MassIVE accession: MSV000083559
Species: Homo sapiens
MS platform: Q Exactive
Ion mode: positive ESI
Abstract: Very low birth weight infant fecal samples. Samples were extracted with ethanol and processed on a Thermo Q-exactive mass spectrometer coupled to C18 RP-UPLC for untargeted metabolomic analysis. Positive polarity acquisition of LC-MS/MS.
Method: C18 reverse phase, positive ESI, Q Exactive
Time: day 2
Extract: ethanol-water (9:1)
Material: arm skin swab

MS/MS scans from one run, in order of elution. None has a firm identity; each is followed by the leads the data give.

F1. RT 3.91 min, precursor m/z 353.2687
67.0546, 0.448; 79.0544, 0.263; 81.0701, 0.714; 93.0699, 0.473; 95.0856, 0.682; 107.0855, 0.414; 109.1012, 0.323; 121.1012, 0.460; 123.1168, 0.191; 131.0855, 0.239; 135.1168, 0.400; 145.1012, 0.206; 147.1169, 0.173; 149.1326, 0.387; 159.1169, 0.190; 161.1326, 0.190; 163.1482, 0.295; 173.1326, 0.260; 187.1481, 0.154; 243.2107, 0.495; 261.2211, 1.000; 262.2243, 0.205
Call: Tentatively the lipid MG 18:3 (C21H36O4, [M+H]+). Confidence 0.57.
Fragment ions: 261.2211: C18H29O+ (C3H8O3 lost); 243.2107: C18H27+; 187.1481: C14H19+; 173.1326: C13H17+; 163.1482: C12H19+; 161.1326: C12H17+; 159.1169: C12H15+; 149.1326: C11H17+; 147.1169: C11H15+; 145.1012: C11H13+; 135.1168: C10H15+; 131.0855: C10H11+; 123.1168: C9H15+; 121.1012: C9H13+; 109.1012: C8H13+; 107.0855: C8H11+; 95.0856: C7H11+; 93.0699: C7H9+; 81.0701: C6H9+; 79.0544: C6H7+; 67.0546: C5H7+

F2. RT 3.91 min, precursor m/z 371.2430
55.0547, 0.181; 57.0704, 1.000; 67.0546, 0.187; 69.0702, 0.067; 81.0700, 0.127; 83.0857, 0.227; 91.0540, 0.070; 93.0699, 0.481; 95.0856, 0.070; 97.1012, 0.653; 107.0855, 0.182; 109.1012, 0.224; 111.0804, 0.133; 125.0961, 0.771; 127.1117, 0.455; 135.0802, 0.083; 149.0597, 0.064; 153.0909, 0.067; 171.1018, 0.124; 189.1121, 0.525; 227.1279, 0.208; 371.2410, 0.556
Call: Tentative composition C20H35O6+. Confidence 0.88.
Fragment ions: 371.2410: C20H35O6+ (precursor); 227.1279: C12H19O4+; 189.1121: C9H17O4+; 171.1018: C9H15O3+; 153.0909: C9H13O2+; 149.0597: C9H9O2+; 135.0802: C9H11O+; 127.1117: C8H15O+; 125.0961: C8H13O+; 111.0804: C7H11O+; 109.1012: C8H13+; 107.0855: C8H11+; 97.1012: C7H13+; 95.0856: C7H11+; 93.0699: C7H9+; 91.0540: C7H7+; 83.0857: C6H11+; 81.0700: C6H9+; 69.0702: C5H9+; 67.0546: C5H7+; 57.0704: C4H9+; 55.0547: C4H7+

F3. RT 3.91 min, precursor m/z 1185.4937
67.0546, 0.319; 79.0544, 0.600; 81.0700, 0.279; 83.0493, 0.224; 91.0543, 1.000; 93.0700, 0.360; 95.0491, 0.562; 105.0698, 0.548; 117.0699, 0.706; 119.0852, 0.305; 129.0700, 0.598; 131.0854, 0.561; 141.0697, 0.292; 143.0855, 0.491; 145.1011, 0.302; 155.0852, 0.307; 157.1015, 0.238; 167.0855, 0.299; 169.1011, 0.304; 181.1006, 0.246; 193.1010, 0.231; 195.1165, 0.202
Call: Fragments with one fitting formula: 169.1011 C13H13+, 157.1015 C12H13+, 155.0852 C12H11+, 145.1011 C11H13+, 143.0855 C11H11+, 141.0697 C11H9+, 131.0854 C10H11+, 129.0700 C10H9+, 119.0852 C9H11+, 117.0699 C9H9+, 105.0698 C8H9+, 93.0700 C7H9+, 91.0543 C7H7+, 81.0700 C6H9+, 79.0544 C6H7+, 67.0546 C5H7+. Possible markers: 91.0543 (benzyl or tropylium).

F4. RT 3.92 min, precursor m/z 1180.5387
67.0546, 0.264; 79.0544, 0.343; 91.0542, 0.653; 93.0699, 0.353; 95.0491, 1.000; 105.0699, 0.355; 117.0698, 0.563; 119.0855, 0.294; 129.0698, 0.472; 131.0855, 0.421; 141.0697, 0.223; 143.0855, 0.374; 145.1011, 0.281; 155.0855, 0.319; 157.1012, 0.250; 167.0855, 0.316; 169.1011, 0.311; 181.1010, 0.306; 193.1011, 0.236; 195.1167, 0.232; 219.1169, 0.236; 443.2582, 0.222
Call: Fragments with one fitting formula: 169.1011 C13H13+, 157.1012 C12H13+, 155.0855 C12H11+, 145.1011 C11H13+, 143.0855 C11H11+, 141.0697 C11H9+, 131.0855 C10H11+, 129.0698 C10H9+, 119.0855 C9H11+, 117.0698 C9H9+, 105.0699 C8H9+, 93.0699 C7H9+, 91.0542 C7H7+, 79.0544 C6H7+, 67.0546 C5H7+. Possible markers: 91.0542 (benzyl or tropylium).

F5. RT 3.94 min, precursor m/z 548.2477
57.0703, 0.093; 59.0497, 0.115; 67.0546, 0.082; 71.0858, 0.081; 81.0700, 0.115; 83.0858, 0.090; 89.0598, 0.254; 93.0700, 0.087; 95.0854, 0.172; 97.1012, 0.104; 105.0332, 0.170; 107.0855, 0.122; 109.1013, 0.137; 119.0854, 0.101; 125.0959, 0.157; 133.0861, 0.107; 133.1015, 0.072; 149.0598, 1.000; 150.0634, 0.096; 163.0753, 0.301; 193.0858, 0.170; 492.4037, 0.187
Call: Tentative composition C28H38NO10+. Confidence 0.57.
Fragment ions: 193.0858: C11H13O3+; 163.0753: C10H11O2+; 149.0598: C9H9O2+; 133.1015: C10H13+; 133.0861: C6H13O3+; 125.0959: C8H13O+; 119.0854: C9H11+; 109.1013: C8H13+; 107.0855: C8H11+; 105.0332: C7H5O+; 97.1012: C7H13+; 95.0854: C7H11+; 93.0700: C7H9+; 89.0598: C4H9O2+; 83.0858: C6H11+; 81.0700: C6H9+; 71.0858: C5H11+; 67.0546: C5H7+; 59.0497: C3H7O+; 57.0703: C4H9+
Candidates for C28H34O10 [M+NH4]+, with the chance of each: bis[2-(2-benzoyloxyethoxy)ethyl] hexanedioate, O=C(CCCCC(=O)OCCOCCOC(=O)c1ccccc1)OCCOCCOC(=O)c1ccccc1 30%; something else 70%

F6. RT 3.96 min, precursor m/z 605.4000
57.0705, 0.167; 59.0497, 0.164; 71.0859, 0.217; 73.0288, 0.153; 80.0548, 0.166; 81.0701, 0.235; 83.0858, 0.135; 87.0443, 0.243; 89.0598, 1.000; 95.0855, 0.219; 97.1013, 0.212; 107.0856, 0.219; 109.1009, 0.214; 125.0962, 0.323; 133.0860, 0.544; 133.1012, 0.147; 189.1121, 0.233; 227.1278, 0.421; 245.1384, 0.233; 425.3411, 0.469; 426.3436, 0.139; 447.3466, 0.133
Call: Tentative composition C30H57N2O10+. This ion alone may not settle the call. Confidence 0.80.
Fragment ions: 447.3466: C28H47O4+; 425.3411: C29H45O2+; 245.1384: C12H21O5+; 227.1278: C12H19O4+; 189.1121: C9H17O4+; 133.1012: C10H13+; 133.0860: C6H13O3+; 125.0962: C8H13O+; 109.1009: C8H13+; 107.0856: C8H11+; 97.1013: C7H13+; 95.0855: C7H11+; 89.0598: C4H9O2+; 87.0443: C4H7O2+; 83.0858: C6H11+; 81.0701: C6H9+; 73.0288: C3H5O2+; 71.0859: C5H11+; 59.0497: C3H7O+; 57.0705: C4H9+

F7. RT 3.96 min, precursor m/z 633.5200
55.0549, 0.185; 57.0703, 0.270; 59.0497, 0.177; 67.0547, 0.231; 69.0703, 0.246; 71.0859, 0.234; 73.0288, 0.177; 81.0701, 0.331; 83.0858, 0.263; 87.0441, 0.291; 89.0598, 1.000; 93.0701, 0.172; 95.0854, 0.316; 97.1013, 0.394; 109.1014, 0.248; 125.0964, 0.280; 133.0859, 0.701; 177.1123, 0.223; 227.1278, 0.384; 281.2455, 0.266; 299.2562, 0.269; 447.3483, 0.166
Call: Fragments with one fitting formula: 125.0964 C8H13O+, 109.1014 C8H13+, 97.1013 C7H13+, 95.0854 C7H11+, 93.0701 C7H9+, 89.0598 C4H9O2+, 87.0441 C4H7O2+, 83.0858 C6H11+, 81.0701 C6H9+, 73.0288 C3H5O2+, 71.0859 C5H11+, 69.0703 C5H9+, 67.0547 C5H7+, 59.0497 C3H7O+, 57.0703 C4H9+, 55.0549 C4H7+. Possible markers: 89.0598 (polyethylene glycol unit).

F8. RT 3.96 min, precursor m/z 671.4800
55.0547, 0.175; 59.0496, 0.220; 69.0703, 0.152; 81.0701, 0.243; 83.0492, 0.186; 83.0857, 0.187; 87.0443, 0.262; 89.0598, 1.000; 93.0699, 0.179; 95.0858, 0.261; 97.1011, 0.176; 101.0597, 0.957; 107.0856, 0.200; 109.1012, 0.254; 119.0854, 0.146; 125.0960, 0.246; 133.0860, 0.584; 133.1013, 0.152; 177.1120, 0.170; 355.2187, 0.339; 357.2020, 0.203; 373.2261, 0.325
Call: Fragments with one fitting formula: 133.1013 C10H13+, 119.0854 C9H11+, 109.1012 C8H13+, 107.0856 C8H11+, 97.1011 C7H13+, 95.0858 C7H11+, 93.0699 C7H9+, 89.0598 C4H9O2+, 87.0443 C4H7O2+, 83.0857 C6H11+, 81.0701 C6H9+, 69.0703 C5H9+, 59.0496 C3H7O+, 55.0547 C4H7+. Possible markers: 89.0598 (polyethylene glycol unit).
